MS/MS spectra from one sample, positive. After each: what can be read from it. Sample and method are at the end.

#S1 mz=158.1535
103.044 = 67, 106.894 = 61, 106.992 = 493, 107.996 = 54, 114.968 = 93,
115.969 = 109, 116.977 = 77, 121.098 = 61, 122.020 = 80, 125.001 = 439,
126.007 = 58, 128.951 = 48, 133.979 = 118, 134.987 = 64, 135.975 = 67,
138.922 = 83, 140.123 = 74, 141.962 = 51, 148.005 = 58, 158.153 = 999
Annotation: Best ion formula, uncertain: C9H20NO+. This scan alone may not settle the call. Much of the strong signal is not assigned to this ion. It comes off at 276 s.

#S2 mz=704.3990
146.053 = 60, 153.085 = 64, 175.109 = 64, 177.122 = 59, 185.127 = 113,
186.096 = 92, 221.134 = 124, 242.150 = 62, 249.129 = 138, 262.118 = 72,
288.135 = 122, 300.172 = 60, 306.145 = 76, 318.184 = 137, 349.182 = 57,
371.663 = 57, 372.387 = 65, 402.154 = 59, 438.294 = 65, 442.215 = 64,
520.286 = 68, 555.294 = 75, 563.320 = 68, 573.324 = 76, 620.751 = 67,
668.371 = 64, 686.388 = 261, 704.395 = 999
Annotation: C34H54N7O9+; most likely C34H53N7O9 as [M+H]+. No structure assigned. This scan alone may not settle the call. (p = 0.81). It comes off at 269 s.
Peaks:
175.109 C7H15N2O3+
185.127 C9H17N2O2+
221.134 C6H17N6O3+
242.150 C11H20N3O3+
262.118 C13H16N3O3+
288.135 C15H18N3O3+
318.184 C22H24NO+
668.371 C34H50N7O7+
686.388 C34H52N7O8+
704.395 C34H54N7O9+ precursor

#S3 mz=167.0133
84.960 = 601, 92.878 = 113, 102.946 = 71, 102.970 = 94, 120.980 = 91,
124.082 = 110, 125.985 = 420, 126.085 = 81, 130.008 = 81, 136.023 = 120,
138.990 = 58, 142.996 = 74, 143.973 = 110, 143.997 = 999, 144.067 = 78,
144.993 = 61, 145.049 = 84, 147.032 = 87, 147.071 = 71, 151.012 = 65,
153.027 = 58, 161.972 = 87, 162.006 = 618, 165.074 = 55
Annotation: Probably not a sample metabolite as such: calcium adduct ion, CaC5H7N2O2+. (p = 0.86). It comes off at 288 s.

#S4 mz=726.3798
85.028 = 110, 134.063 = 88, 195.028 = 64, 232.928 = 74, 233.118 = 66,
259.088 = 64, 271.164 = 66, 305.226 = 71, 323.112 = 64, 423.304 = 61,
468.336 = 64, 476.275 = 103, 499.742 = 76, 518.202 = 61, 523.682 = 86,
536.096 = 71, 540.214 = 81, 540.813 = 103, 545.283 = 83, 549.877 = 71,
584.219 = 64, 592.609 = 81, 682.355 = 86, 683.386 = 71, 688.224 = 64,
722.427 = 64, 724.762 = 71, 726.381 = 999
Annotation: Best ion formula, uncertain: C34H53N7NaO9+. This scan alone may not settle the call. (p = 0.81). It comes off at 269 s.
Peaks:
85.028 C4H5O2+
233.118 C14H17O3+
540.214 C23H31N7NaO7+
726.381 C34H53N7NaO9+ precursor

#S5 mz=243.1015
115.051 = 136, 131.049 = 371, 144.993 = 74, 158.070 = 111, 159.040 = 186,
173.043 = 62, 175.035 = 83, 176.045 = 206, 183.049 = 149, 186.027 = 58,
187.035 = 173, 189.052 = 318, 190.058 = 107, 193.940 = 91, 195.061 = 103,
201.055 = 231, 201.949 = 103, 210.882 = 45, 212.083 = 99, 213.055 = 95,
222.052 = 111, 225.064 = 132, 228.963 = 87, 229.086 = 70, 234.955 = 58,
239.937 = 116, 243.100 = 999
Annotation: C15H15O3+; most likely C15H14O3 as [M+H]+. No structure assigned. Much of the strong signal is not assigned to this ion. It comes off at 287 s.

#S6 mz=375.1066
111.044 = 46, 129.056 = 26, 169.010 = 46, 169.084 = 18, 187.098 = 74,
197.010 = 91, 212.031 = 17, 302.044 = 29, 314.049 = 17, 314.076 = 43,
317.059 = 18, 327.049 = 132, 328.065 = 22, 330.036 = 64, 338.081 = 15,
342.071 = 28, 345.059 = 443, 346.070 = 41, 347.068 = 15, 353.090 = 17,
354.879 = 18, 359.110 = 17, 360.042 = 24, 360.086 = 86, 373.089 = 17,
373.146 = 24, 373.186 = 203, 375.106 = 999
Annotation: Tentatively Gardenin D, COc1ccc(-c2cc(=O)c3c(O)c(OC)c(OC)c(OC)c3o2)cc1O or a related isomer (C19H18O8, [M+H]+). Class: Flavonoids. (p = 0.51). It comes off at 316 s.
Peaks:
111.044 C6H7O2+
129.056 C6H9O3+
169.084 C9H13O3+
327.049 C17H11O7+
345.059 C17H13O8+
375.106 C19H19O8+ precursor

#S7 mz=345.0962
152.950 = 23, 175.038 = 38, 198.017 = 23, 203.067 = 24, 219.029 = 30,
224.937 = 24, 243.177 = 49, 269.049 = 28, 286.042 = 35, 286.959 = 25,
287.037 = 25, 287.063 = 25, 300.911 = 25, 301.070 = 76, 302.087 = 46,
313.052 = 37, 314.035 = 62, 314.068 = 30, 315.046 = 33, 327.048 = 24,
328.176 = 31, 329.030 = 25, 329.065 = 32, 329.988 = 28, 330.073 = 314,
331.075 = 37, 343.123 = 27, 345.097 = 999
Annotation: C18H17O7+; most likely C18H16O7 as [M+H]+. No structure assigned. Class: Flavonoids. (p = 0.80). It comes off at 306 s.
Structure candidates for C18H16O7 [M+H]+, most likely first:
7% Cirsilineol, COc1cc(-c2cc(=O)c3c(O)c(OC)c(OC)cc3o2)ccc1O
4% COc1cc(O)c2c(=O)c(C)c(-c3ccc(O)c(O)c3)oc2c1OC
89% not listed
Peaks:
175.038 C10H7O3+
219.029 C11H7O5+
301.070 C16H13O6+
329.065 C17H13O7+
345.097 C18H17O7+ precursor

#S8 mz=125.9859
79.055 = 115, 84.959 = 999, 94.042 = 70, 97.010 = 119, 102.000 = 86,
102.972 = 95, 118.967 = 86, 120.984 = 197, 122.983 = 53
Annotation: Reads as inorganic or metal-containing ion. (p = 0.80). It comes off at 268 s.

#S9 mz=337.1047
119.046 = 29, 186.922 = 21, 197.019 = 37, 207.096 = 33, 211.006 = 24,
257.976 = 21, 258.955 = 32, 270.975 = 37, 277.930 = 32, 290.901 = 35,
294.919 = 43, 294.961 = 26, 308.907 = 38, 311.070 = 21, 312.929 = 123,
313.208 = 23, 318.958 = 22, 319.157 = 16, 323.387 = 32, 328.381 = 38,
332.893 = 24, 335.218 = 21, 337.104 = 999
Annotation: Composition C18H18NaO5+; not identified further. Another ion of the same compound would help confirm this. It comes off at 276 s.

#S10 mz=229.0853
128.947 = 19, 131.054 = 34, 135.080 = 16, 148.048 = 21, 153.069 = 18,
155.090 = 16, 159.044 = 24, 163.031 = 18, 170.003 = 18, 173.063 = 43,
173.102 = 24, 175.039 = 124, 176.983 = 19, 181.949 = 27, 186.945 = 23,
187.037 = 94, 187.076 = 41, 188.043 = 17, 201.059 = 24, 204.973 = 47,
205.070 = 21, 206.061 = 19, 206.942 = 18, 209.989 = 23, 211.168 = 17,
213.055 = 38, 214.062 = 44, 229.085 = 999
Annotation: C14H13O3+; most likely C14H12O3 as [M+H]+. No structure assigned. It comes off at 298 s.

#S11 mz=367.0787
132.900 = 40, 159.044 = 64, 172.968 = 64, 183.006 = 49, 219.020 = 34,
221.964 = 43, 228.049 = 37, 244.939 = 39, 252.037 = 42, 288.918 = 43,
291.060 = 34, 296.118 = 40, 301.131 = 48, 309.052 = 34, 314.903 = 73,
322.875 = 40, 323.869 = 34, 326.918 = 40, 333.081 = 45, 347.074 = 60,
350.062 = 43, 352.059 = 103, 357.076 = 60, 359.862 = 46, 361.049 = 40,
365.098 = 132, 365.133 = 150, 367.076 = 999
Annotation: Best ion formula, uncertain: C18H16NaO7+. It comes off at 294 s.

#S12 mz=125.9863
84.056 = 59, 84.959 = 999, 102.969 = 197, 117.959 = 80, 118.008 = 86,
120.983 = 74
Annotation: Probably not a sample metabolite as such: calcium adduct ion, CaC3H4NO2+. (p = 0.65). It comes off at 310 s.

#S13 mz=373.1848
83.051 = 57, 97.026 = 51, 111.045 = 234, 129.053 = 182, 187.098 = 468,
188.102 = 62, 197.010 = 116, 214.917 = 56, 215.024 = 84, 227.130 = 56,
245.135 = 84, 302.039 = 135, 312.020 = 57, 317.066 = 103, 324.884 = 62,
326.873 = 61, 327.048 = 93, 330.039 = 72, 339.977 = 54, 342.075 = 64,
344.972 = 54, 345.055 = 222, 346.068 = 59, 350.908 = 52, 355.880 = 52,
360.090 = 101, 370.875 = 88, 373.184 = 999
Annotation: Composition C18H29O8+; not identified further. This scan alone may not settle the call. It comes off at 315 s.

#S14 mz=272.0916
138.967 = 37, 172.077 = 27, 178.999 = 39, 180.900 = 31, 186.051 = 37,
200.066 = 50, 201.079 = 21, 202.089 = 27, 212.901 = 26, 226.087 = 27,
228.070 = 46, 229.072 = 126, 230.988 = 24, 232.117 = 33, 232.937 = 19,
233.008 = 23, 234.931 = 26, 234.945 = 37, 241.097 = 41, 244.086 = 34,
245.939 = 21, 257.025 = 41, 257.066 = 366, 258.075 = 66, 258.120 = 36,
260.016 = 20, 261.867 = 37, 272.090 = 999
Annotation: C15H14NO4+; most likely C15H13NO4 as [M+H]+. No structure assigned. (p = 0.84). It comes off at 301 s.
Peaks:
226.087 C14H12NO2+
258.075 C14H12NO4+
272.090 C15H14NO4+ precursor

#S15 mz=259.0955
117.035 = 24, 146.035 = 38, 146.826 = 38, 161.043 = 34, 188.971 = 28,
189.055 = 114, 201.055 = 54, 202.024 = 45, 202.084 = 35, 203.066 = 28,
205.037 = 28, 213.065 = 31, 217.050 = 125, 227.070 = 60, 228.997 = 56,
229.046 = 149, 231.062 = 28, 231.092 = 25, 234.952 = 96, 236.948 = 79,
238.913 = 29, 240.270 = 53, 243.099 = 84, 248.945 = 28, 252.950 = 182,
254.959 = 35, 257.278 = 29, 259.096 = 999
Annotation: Best ion formula, uncertain: C15H15O4+. It comes off at 300 s.

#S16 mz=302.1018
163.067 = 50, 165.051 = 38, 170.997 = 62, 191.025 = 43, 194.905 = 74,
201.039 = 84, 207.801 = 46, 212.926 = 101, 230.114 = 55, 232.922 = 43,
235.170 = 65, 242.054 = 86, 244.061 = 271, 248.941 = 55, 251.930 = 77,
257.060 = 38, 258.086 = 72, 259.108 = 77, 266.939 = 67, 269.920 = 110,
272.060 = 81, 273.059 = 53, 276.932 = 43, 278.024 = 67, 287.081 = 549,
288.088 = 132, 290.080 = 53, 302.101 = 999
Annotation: Composition C16H16NO5+; not identified further. This scan alone may not settle the call. It comes off at 296 s.

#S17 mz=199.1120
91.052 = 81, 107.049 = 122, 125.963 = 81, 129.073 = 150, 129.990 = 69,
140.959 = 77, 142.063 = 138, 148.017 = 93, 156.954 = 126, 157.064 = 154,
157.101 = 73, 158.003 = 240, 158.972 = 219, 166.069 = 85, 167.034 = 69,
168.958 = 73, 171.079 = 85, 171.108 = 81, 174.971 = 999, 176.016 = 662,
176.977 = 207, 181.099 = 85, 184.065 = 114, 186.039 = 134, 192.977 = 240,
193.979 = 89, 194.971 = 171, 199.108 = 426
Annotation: Best ion formula, uncertain: C14H15O+. This scan alone may not settle the call. Much of the strong signal is not assigned to this ion. It comes off at 278 s.

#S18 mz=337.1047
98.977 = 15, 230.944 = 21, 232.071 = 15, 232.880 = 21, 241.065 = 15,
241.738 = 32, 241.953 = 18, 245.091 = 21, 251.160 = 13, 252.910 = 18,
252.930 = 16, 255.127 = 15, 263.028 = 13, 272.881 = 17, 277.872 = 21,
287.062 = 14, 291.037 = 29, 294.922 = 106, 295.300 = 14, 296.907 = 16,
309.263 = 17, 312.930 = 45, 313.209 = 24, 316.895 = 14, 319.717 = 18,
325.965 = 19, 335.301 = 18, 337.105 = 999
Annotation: Best ion formula, uncertain: C18H18NaO5+. Another ion of the same compound would help confirm this. It comes off at 307 s.

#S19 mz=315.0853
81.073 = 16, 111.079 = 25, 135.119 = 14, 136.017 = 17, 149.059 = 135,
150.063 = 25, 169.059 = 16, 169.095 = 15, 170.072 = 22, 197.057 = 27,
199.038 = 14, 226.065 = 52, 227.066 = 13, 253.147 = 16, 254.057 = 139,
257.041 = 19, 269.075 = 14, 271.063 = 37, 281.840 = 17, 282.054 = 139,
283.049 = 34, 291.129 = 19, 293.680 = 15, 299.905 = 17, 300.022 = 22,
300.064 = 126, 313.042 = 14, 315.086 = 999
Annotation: C17H15O6+; most likely C17H14O6 as [M+H]+. No structure assigned. (p = 0.84). It comes off at 286 s.
Peaks:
149.059 C9H9O2+
199.038 C12H7O3+
315.086 C17H15O6+ precursor

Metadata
Species: Citrus sinensis
Instrument: maXis 4G
Preparation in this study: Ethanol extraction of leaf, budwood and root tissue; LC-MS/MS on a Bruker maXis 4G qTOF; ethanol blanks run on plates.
Strain: Parson Brown scion
Setting: orchard grove
Material: Leaf
Extract: ethanol
Disease rating: 1.5
Health: Survivor
Genotype: rootstock Sour Orange
Dataset: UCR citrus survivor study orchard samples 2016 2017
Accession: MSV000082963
